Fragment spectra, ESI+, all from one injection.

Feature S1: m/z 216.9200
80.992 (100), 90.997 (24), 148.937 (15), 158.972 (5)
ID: Likely inorganic or metal-containing ion. A better scan would help confirm this. It comes off at 103 s.

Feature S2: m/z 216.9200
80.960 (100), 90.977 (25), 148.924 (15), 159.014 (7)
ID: Likely inorganic or metal-containing ion. It comes off at 104 s.

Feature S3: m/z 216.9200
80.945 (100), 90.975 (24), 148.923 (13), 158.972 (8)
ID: Likely inorganic or metal-containing ion. It comes off at 105 s.

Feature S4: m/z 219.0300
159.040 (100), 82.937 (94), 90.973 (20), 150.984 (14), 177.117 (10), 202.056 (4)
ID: Likely inorganic or metal-containing ion. A better scan would help confirm this. It comes off at 106 s.

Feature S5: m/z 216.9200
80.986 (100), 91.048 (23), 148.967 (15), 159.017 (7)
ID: Likely inorganic or metal-containing ion. It comes off at 106 s.

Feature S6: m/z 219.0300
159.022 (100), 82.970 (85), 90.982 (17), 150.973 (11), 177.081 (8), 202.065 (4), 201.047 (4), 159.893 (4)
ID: Likely inorganic or metal-containing ion. A better scan would help confirm this. It comes off at 106 s.

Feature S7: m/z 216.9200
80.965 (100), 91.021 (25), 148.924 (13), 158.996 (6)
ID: Likely inorganic or metal-containing ion. A better scan would help confirm this. It comes off at 107 s.

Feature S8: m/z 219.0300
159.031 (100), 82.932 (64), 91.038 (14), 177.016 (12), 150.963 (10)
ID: Likely inorganic or metal-containing ion. A better scan would help confirm this. It comes off at 107 s.

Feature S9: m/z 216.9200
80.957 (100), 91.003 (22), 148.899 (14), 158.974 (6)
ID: Likely inorganic or metal-containing ion. A better scan would help confirm this. It comes off at 108 s.

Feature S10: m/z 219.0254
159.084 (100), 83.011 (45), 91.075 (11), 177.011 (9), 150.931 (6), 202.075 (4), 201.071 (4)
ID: Likely inorganic or metal-containing ion. A better scan would help confirm this. It comes off at 108 s.

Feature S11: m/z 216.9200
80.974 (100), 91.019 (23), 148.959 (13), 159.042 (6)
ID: Likely inorganic or metal-containing ion. A better scan would help confirm this. It comes off at 109 s.

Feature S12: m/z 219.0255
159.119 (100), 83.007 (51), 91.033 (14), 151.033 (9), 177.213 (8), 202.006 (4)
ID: Likely inorganic or metal-containing ion. A better scan would help confirm this. It comes off at 110 s.

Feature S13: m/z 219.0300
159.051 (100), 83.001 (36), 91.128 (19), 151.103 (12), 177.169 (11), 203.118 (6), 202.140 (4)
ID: Likely inorganic or metal-containing ion. A better scan would help confirm this. It comes off at 111 s.

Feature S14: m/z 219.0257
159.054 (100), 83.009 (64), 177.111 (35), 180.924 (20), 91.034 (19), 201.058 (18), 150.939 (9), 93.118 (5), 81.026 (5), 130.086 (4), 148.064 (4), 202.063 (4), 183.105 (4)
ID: Likely inorganic or metal-containing ion. A better scan would help confirm this. It comes off at 112 s.

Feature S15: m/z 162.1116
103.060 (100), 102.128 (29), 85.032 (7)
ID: Best ion formula, uncertain: C7H16NO3+. A better scan would help confirm this. Much of the strong signal is not assigned to this ion. It comes off at 112 s.

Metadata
Source: Homo sapiens
MS platform: LTQ Orbitrap Velos (Thermo Scientific)
Study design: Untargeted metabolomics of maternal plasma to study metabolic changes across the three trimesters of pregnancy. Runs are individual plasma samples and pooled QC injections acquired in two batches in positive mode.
Material: maternal plasma
Project: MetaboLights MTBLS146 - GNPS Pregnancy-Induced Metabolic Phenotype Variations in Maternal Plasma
Keywords: Homo sapiens
Accession: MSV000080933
